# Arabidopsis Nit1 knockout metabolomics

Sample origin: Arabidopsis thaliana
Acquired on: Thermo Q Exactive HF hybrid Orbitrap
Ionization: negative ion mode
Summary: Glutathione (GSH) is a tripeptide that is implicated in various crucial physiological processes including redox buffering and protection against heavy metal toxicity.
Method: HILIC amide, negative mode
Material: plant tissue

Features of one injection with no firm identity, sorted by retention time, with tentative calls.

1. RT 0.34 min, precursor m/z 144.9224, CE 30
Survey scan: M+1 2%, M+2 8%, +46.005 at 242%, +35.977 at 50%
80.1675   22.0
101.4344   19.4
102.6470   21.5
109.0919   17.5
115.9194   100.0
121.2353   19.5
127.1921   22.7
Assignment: Likely inorganic or metal-containing ion. A better scan would help confirm this. Estimated probability 0.75.

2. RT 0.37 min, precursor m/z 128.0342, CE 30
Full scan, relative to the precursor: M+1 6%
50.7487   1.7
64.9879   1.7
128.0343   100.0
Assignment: Tentative composition C5H6NO3-. A better scan would help confirm this.

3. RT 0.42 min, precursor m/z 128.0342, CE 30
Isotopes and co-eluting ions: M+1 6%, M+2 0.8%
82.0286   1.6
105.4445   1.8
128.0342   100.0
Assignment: Tentative composition C5H6NO3-. A better scan would help confirm this.

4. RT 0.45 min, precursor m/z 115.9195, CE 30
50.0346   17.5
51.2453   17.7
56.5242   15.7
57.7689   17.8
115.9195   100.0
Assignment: Likely inorganic or metal-containing ion. A better scan would help confirm this. Estimated probability 0.75.

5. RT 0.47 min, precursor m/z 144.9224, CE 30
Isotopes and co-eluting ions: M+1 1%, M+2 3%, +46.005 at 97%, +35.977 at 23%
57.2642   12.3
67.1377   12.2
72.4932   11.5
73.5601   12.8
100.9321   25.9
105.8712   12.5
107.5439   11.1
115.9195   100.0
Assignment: Likely inorganic or metal-containing ion. A better scan would help confirm this. Estimated probability 0.62.

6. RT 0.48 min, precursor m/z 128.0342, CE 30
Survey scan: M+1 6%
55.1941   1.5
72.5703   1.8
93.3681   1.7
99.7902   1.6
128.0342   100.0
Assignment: Tentative composition C5H6NO3-. A better scan would help confirm this.

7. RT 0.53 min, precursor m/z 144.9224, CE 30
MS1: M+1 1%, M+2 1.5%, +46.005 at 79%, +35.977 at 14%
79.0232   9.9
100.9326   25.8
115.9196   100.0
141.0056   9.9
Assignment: Likely inorganic or metal-containing ion. Estimated probability 0.65.

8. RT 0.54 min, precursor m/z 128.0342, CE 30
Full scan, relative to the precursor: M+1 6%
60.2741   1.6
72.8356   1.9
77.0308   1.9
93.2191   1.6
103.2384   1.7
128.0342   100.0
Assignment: Tentative composition C5H6NO3-. A better scan would help confirm this.

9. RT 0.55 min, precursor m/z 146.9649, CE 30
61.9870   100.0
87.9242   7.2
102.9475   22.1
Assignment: Likely inorganic or metal-containing ion. A better scan would help confirm this. Estimated probability 0.73.

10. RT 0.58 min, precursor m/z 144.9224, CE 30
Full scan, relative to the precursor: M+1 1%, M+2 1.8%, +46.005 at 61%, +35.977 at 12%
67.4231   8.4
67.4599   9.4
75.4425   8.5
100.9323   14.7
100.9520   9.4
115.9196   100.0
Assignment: Likely inorganic or metal-containing ion. A better scan would help confirm this. Estimated probability 0.74.

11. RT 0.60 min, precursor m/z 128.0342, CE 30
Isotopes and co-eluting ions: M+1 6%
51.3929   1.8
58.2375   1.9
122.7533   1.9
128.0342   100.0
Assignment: Tentative composition C5H6NO3-. A better scan would help confirm this.

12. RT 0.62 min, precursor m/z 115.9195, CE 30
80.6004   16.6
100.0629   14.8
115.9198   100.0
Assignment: Likely inorganic or metal-containing ion. A better scan would help confirm this. Estimated probability 0.74.

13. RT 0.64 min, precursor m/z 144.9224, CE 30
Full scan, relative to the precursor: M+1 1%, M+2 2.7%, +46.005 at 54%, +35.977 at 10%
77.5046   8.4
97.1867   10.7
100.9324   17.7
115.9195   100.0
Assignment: Likely inorganic or metal-containing ion. Estimated probability 0.80.

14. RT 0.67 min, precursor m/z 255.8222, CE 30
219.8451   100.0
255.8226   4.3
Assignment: Likely inorganic or metal-containing ion. A better scan would help confirm this. Estimated probability 0.78.

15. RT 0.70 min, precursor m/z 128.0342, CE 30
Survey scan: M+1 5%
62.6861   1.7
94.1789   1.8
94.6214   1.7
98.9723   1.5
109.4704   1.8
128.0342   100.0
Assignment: Tentative composition C5H6NO3-. A better scan would help confirm this.

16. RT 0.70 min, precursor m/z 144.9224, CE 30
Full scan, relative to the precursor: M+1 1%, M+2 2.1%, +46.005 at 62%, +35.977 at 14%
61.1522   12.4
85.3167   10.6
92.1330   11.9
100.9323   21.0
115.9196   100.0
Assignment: Likely inorganic or metal-containing ion. Estimated probability 0.80.

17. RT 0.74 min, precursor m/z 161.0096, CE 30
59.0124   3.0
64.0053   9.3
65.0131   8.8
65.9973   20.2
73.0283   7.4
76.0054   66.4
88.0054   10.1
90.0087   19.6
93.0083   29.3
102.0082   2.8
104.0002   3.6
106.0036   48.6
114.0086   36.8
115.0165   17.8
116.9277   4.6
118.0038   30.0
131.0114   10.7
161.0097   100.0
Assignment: Precursor loses HNCO to 118.0038. Small ions: 73.0283 C3H5O2-. The spectrum may be mixed.

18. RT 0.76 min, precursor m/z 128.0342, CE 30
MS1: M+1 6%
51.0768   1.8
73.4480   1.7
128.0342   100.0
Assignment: Tentative composition C5H6NO3-. A better scan would help confirm this.

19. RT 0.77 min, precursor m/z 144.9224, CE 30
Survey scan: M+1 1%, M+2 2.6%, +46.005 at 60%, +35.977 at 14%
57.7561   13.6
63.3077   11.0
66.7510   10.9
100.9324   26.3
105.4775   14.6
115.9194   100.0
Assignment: Likely inorganic or metal-containing ion. Estimated probability 0.80.
